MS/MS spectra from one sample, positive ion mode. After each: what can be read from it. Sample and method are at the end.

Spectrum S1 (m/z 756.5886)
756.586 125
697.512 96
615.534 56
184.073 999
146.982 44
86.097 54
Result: Tentative composition C43H83NO7P+. It comes off at 11.4 min. Energy setting: 25.
Assigned peaks: 756.586 = C43H83NO7P+ precursor; 615.534 = C40H71O4+; 184.073 = C5H15NO4P+; 86.097 = C5H12N+

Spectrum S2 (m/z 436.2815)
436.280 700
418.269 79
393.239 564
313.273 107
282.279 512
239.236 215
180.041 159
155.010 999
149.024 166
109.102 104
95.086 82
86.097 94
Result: A weak lead: LPE O-16:2, C21H42NO6P, [M+H]+. Confidence 0.66. It comes off at 11.4 min. Energy setting: 25.
Assigned peaks: 436.280 = C21H43NO6P+ precursor; 313.273 = C19H37O3+; 282.279 = C18H36NO+; 180.041 = C5H11NO4P+; 155.010 = C3H8O5P+; 149.024 = C8H5O3+; 109.102 = C8H13+; 95.086 = C7H11+; 86.097 = C5H12N+

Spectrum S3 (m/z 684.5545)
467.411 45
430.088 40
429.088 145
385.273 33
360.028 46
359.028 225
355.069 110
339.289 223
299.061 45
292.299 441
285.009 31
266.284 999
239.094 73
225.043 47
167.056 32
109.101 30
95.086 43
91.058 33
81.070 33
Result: Tentative composition C43H74NO5+. Confidence 0.76. It comes off at 11.4 min. Energy setting: 25.
Assigned peaks: 467.411 = C29H55O4+; 339.289 = C21H39O3+; 292.299 = C20H38N+; 266.284 = C18H36N+; 95.086 = C7H11+

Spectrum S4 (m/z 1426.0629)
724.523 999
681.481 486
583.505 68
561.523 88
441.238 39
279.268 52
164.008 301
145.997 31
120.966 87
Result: Tentative composition C78H152N2NaO14P2+. This ion alone may not settle the call. Much of the strong signal is not assigned to this ion. It comes off at 11.5 min. Energy setting: 25.

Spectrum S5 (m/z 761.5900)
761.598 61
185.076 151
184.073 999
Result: Probably PC 34:1, C42H82NO8P, as [M+H]+. The selected precursor is its M+1 isotope peak. Confidence 0.87. It comes off at 11.5 min. Energy setting: 25.

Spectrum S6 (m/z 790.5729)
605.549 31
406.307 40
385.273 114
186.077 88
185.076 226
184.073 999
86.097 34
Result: Tentative composition C44H82NNaO7P+. Confidence 0.74. The spectrum may be mixed. It comes off at 11.5 min. Energy setting: 25.

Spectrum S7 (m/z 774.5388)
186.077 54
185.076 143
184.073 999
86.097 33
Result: Tentative composition C43H78NNaO7P+. This ion alone may not settle the call. Confidence 0.72. The spectrum may be mixed. It comes off at 11.5 min. Energy setting: 25.

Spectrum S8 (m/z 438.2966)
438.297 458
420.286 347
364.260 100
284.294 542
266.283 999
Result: The ion is C21H45NO6P+. It comes off at 11.5 min. Energy setting: 25.

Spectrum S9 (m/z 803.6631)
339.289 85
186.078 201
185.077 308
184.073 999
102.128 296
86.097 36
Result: Tentative composition C45H92N2O7P+. Confidence 0.72. It comes off at 11.6 min. Energy setting: 25.
Assigned peaks: 339.289 = C21H39O3+; 184.073 = C5H15NO4P+; 102.128 = C6H16N+

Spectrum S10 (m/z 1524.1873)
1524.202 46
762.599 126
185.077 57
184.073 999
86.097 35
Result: Probably PC 34:0, C42H84NO8P, as [2M+H]+. This ion alone may not settle the call. Confidence 0.86. It comes off at 11.6 min. Energy setting: 25.
Assigned peaks: 1524.202 = C84H169N2O16P2+ precursor; 184.073 = C5H15NO4P+

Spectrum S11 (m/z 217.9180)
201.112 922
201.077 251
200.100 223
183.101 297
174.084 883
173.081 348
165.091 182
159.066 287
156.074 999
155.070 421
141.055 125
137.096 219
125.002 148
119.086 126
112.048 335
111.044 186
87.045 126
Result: Not annotated. It comes off at 11.7 min. Energy setting: 25.

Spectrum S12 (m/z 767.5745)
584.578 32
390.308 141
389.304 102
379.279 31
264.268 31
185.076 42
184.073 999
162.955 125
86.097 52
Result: Tentative composition C44H81NO7P+. The selected precursor is its M+1 isotope peak. Confidence 0.61. It comes off at 11.7 min. Energy setting: 25.

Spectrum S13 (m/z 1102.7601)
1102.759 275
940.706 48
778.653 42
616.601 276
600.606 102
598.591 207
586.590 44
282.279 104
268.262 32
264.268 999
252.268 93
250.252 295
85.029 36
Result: Tentative composition C59H108NO17+. This ion alone may not settle the call. Confidence 0.52. It comes off at 11.9 min. Energy setting: 25.
Assigned peaks: 1102.759 = C59H108NO17+ precursor; 282.279 = C18H36NO+; 264.268 = C18H34N+; 252.268 = C17H34N+; 250.252 = C17H32N+

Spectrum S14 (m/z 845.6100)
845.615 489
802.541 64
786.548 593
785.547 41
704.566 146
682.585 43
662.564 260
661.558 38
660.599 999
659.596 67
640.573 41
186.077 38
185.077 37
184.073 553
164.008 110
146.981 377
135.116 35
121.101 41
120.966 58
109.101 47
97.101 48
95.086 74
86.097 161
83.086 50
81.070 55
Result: Probably PS 40:2, C46H86NO10P, as [M+H]+. The selected precursor is its M+1 isotope peak. Confidence 0.82. It comes off at 11.9 min. Energy setting: 25.

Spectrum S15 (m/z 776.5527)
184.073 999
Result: Tentative composition C43H80NNaO7P+. Likely class: Glycerophospholipids. This ion alone may not settle the call. Confidence 0.89. The spectrum may be mixed. It comes off at 11.9 min. Energy setting: 25.

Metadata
Organism or sample type: Homo sapiens
Instrument: ABI Sciex 6600 TripleTOF
Study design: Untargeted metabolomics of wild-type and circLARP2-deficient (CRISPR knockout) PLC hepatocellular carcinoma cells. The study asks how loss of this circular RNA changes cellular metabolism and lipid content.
Genotype: wild type
Strain: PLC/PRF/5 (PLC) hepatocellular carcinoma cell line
Material: Cultured cells
Sample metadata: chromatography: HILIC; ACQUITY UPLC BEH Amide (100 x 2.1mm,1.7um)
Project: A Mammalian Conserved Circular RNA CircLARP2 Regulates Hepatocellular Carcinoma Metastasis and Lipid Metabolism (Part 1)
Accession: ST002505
